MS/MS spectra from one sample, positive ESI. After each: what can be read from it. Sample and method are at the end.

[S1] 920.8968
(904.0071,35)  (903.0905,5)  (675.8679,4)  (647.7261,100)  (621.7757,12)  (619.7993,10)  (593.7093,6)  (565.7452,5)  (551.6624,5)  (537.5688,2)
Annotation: Best ion formula, uncertain: C59H118NO5+. This scan alone may not settle the call. Observed at 74.0 min.

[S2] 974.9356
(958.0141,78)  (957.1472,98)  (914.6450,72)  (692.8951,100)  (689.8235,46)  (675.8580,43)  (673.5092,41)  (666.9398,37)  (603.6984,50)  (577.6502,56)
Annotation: Best ion formula, uncertain: C63H122NO5+. What was isolated is the M+2 isotope of that ion. Observed at 74.2 min.

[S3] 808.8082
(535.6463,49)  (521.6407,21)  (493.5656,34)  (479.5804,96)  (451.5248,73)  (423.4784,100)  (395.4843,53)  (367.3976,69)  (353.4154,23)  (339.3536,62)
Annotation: Best ion formula, uncertain: C52H106NO4+. This scan alone may not settle the call. Observed at 73.8 min.

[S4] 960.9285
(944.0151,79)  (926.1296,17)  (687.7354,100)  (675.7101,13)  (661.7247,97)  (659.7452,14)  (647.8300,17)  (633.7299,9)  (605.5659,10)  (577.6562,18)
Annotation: Best ion formula, uncertain: C62H122NO5+. Observed at 74.4 min.

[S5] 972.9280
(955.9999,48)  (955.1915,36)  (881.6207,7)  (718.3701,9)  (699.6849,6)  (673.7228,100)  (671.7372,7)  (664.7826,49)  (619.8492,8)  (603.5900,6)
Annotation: Best ion formula, uncertain: C63H122NO5+. Observed at 74.0 min.

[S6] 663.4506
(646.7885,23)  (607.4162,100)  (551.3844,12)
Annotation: Composition C42H64O4P+; not identified further. This scan alone may not settle the call. Much of the strong signal is not assigned to this ion. Observed at 74.3 min.

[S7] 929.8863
(577.5182,22) [C37H69O4+]  (265.2518,28) [C18H33O+]  (257.2470,100) [C16H33O2+]  (247.2418,28) [C18H31+]  (135.1165,23) [C10H15+]  (123.1165,22) [C9H15+]  (111.1165,50) [C8H15+]  (109.1007,28) [C8H13+]  (97.1007,82) [C7H13+]  (95.0850,42) [C7H11+]
Annotation: Likely formula C61H116O5 ([M+H]+, ion C61H117O5+). Observed at 74.1 min.

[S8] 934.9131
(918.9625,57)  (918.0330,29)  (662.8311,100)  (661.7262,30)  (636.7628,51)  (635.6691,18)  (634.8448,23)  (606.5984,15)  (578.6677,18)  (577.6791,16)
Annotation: Best ion formula, uncertain: C60H120NO5+. This scan alone may not settle the call. Observed at 74.4 min.

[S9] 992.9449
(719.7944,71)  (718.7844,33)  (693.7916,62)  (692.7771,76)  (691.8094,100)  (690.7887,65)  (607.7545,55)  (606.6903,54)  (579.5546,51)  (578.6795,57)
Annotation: Best ion formula, uncertain: C63H124NO6+. What was isolated is the M+2 isotope of that ion. Observed at 74.4 min.

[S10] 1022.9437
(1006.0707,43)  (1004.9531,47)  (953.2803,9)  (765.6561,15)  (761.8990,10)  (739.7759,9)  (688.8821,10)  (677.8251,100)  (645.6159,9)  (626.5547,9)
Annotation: Best ion formula, uncertain: C65H125NNaO5+. Another ion of the same compound would help confirm this. Observed at 74.5 min.

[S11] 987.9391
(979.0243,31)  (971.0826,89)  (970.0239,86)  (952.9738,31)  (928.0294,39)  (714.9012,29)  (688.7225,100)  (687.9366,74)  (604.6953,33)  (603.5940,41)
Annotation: Best ion formula, uncertain: C63H123N2O5+. Another ion of the same compound would help confirm this. Observed at 74.1 min.

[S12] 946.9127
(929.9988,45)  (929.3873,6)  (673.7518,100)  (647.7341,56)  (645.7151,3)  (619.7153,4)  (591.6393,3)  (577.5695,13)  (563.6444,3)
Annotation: Best ion formula, uncertain: C61H120NO5+. This scan alone may not settle the call. Observed at 74.0 min.

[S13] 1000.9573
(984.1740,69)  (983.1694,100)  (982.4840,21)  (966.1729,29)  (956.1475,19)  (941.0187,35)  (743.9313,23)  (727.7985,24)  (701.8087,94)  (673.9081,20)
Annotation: Best ion formula, uncertain: C65H126NO5+. This scan alone may not settle the call. Observed at 74.5 min.

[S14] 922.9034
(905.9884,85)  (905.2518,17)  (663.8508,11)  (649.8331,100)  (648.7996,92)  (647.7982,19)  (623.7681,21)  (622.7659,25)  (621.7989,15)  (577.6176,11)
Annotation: Best ion formula, uncertain: C59H118NO5+. What was isolated is the M+2 isotope of that ion. Observed at 74.1 min.

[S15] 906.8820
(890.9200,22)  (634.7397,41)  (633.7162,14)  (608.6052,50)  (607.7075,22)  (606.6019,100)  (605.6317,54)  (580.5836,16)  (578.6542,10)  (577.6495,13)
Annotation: Best ion formula, uncertain: C58H116NO5+. This scan alone may not settle the call. Observed at 73.9 min.

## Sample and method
Source: Homo sapiens
MS platform: LTQ Orbitrap Velos
Study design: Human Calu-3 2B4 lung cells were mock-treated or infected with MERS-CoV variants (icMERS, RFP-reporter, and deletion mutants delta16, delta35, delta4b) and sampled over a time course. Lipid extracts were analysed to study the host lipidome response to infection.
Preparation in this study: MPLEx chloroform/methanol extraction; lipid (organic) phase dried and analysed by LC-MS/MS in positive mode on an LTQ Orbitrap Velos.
Sample: method: lipidomics, positive mode; treatment: MERS-CoV expressing RFP infection; material: Calu-3 2B4 cells; time: 24 hours
Data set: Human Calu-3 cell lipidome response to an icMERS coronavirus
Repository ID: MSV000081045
